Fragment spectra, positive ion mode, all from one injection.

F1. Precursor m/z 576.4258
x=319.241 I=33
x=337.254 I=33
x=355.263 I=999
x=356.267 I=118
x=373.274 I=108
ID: Fragment formulas: 373.274 C24H37O3+, 355.263 C24H35O2+. Ion formula probably C34H58NO6+. It comes off at 7.6 min.

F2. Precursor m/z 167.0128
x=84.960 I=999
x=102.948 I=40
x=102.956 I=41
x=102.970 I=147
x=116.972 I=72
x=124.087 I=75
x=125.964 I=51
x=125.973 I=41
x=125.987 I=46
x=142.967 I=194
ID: Likely inorganic or metal-containing ion. It comes off at 7.6 min.

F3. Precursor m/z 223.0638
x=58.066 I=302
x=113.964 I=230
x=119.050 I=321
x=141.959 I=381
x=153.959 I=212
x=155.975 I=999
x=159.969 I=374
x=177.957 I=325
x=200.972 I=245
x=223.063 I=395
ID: Likely inorganic or metal-containing ion. It comes off at 7.6 min.

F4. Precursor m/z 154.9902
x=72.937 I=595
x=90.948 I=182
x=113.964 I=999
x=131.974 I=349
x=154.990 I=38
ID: Likely inorganic or metal-containing ion. It comes off at 7.6 min.

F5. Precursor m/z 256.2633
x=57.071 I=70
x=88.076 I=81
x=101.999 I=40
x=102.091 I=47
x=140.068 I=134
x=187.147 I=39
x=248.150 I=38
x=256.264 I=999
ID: Ion C16H34NO+, likely [M+H]+ of C16H33NO; structure open. It comes off at 7.6 min.

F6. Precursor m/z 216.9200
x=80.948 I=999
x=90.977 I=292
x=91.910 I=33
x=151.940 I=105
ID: Likely inorganic or metal-containing ion. It comes off at 7.6 min.

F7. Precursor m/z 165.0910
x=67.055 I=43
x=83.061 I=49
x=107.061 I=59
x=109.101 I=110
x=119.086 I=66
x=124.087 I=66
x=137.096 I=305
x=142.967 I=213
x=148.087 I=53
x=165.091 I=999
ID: Neutral losses: CO to 137.096, CH2O2 to 119.086. Ion C10H13O2+, likely [M+H]+ of C10H12O2; structure open. It comes off at 7.7 min.
Ranked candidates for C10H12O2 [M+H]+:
  0.62 Duroquinone, CC1=C(C)C(=O)C(C)=C(C)C1=O
  0.04 CC1=C2CCC(C)C=C2OC1=O
  0.34 none of these

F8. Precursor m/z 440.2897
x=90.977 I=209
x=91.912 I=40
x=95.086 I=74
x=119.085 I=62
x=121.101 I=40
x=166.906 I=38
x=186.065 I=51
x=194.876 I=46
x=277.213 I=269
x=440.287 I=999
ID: Fragments with one fitting formula: 121.101 C9H13+, 119.085 C9H11+, 95.086 C7H11+. No confident formula. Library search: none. It comes off at 7.7 min.

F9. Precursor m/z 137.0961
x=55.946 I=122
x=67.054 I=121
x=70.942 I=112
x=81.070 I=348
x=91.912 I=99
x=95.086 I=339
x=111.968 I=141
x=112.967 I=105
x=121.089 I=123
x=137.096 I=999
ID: Neutral losses: C2H2O to 95.086. Composition C9H13O+; not identified further. Possibly formed in the source. It comes off at 7.7 min.

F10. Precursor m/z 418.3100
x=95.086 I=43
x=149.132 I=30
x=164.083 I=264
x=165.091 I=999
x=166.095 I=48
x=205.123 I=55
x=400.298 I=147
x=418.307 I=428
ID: Formula candidates: C21H44N3O3S+ (score 0.08, explains 71%). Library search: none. It comes off at 7.7 min.

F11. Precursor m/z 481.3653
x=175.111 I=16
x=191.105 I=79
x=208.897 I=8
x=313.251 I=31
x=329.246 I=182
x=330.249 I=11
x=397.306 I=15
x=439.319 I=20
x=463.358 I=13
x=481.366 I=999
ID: Neutral losses: C3H6 to 439.319. Fragment formulas: 329.246 C20H34NaO2+, 191.105 C10H16NaO2+. Ion formula probably C30H50NaO3+. It comes off at 7.7 min.

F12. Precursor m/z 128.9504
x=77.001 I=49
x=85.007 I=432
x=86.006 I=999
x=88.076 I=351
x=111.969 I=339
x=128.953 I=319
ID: Ion formula probably C2H3Cl2O2+. Some main peaks are unassigned, so the spectrum may be mixed. It comes off at 7.7 min.

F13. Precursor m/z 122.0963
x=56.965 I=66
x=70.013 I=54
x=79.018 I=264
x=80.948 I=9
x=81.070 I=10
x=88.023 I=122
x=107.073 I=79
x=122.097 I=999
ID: Composition C8H12N+; not identified further. A better scan would help confirm this. It comes off at 7.8 min.

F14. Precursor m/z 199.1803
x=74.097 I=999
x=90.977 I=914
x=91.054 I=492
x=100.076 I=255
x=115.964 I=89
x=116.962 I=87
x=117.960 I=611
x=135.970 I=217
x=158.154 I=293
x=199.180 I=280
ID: Peaks explained: 158.154 C9H20NO+, 91.054 C7H7+, 74.097 C4H12N+. Ion formula probably C11H23N2O+. Class: Organic carbonic acids and derivatives. It comes off at 7.8 min.
Ranked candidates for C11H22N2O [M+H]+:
  0.49 3-cyclohexyl-1,1-diethylurea, CCN(CC)C(=O)NC1CCCCC1
  0.51 none of these

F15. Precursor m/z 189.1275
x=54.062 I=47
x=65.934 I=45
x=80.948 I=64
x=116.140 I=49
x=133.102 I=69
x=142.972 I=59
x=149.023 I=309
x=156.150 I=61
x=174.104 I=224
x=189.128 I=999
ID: Composition C13H17O+; not identified further. A better scan would help confirm this. It comes off at 7.8 min.

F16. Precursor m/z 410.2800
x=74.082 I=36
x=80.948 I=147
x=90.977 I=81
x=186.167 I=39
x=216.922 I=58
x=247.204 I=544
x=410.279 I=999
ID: Ion formula probably C25H36N3O2+. A better scan would help confirm this. It comes off at 7.9 min.

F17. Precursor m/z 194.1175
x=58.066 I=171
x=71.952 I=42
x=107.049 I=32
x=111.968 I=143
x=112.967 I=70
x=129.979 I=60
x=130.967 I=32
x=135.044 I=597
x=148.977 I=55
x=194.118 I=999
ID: Neutral losses: C3H9N to 135.044. Ion C11H16NO2+, likely [M]+ of C11H16NO2; structure open. It comes off at 7.9 min.
Ranked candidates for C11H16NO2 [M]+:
  0.53 (4-carboxyphenyl)methyl-trimethylazanium, C[N+](C)(C)Cc1ccc(C(=O)O)cc1
  0.47 none of these

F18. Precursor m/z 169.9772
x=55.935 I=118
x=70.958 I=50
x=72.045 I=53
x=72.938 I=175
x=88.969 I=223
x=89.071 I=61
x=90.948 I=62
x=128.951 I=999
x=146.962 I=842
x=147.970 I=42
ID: Likely inorganic or metal-containing ion. It comes off at 7.9 min.

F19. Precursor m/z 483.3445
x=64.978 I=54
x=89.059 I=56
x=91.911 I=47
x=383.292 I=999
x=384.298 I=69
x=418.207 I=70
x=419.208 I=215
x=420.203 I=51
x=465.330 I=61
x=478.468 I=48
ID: Fragments with one fitting formula: 89.059 C4H9O2+. Formula candidates: C26H47N2O6+ (score 0.23, explains 42%). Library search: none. It comes off at 7.9 min.

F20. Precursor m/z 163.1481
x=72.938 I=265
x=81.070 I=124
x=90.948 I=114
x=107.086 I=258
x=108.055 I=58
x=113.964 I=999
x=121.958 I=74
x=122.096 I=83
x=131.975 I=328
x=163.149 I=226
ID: Neutral losses: C4H8 to 107.086. Composition C12H19+; not identified further. A better scan would help confirm this. Some main peaks are unassigned, so the spectrum may be mixed. It comes off at 7.9 min.

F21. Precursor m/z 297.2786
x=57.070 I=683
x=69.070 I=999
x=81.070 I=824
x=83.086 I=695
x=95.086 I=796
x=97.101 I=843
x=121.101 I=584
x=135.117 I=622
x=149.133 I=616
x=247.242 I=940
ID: Tentatively the lipid FA 18:1 methyl ester (C19H36O2, [M+H]+). It comes off at 8.0 min.

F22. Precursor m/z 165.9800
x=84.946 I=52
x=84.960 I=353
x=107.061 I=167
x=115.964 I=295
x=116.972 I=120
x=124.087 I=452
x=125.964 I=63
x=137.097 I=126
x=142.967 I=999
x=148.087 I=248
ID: Likely inorganic or metal-containing ion. A better scan would help confirm this. It comes off at 8.0 min.

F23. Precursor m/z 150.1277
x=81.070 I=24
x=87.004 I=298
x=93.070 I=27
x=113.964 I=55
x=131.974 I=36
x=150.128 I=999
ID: Ion formula probably C10H16N+. It comes off at 8.0 min.

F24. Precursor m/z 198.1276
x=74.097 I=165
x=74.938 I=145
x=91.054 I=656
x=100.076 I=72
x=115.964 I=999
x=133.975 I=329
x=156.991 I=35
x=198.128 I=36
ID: Composition C14H16N+; not identified further. Some main peaks are unassigned, so the spectrum may be mixed. It comes off at 8.0 min.

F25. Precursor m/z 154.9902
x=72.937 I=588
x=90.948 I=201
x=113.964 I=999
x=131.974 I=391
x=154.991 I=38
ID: Likely inorganic or metal-containing ion. It comes off at 8.1 min.

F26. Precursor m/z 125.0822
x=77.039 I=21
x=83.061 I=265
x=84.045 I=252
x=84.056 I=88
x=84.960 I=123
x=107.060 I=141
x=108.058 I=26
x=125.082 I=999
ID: Ion formula probably C5H9N4+. It comes off at 8.2 min.

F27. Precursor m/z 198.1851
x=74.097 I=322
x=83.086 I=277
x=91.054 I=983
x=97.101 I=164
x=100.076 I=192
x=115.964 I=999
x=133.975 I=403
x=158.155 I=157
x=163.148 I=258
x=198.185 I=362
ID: Neutral losses: H2O + NH3 to 163.148. Composition C12H24NO+; not identified further. It comes off at 8.2 min.

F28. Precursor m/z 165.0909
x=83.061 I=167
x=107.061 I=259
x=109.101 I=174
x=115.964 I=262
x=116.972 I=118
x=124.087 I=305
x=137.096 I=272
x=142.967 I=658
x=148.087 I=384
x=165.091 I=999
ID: Neutral losses: CO to 137.096. Assigned ions: 137.096 C9H13O+, 109.101 C8H13+. Composition C10H13O2+; not identified further. It comes off at 8.2 min.

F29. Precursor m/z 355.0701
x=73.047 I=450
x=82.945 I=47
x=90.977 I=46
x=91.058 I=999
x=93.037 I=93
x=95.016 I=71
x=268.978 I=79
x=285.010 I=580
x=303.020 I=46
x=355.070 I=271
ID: Likely siloxane background ion. It comes off at 8.3 min.

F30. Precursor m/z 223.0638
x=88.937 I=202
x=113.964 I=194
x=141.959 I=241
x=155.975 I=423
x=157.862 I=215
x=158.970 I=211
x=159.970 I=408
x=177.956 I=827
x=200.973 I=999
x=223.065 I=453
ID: Likely inorganic or metal-containing ion. A better scan would help confirm this. It comes off at 8.3 min.

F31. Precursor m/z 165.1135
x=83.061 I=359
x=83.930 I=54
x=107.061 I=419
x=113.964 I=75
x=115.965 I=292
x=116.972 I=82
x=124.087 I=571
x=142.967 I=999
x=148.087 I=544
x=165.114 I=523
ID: Neutral losses: NH3 to 148.087. Ion formula probably C8H13N4+. It comes off at 8.3 min.

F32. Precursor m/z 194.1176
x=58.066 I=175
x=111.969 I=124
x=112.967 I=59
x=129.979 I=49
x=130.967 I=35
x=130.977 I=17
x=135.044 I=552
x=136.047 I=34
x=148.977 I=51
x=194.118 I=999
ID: Neutral losses: C3H9N to 135.044. Ion C11H16NO2+, likely [M]+ of C11H16NO2; structure open. It comes off at 8.4 min.
Ranked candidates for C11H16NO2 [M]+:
  0.53 (4-carboxyphenyl)methyl-trimethylazanium, C[N+](C)(C)Cc1ccc(C(=O)O)cc1
  0.47 none of these

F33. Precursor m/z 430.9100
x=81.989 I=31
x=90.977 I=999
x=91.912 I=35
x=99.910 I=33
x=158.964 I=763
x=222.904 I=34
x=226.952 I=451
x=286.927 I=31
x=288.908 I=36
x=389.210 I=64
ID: Likely inorganic or metal-containing ion. It comes off at 8.4 min.

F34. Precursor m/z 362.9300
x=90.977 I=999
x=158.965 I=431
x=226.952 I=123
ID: Reads as salt cluster ion (C2H9O10SNa6+). It comes off at 8.4 min.

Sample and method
Species: Rattus norvegicus
Acquired on: Q Exactive
Preparation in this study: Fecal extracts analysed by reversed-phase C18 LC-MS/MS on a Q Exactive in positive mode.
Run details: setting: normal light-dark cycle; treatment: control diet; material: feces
Dataset: ONR Primary - Rat - fecal
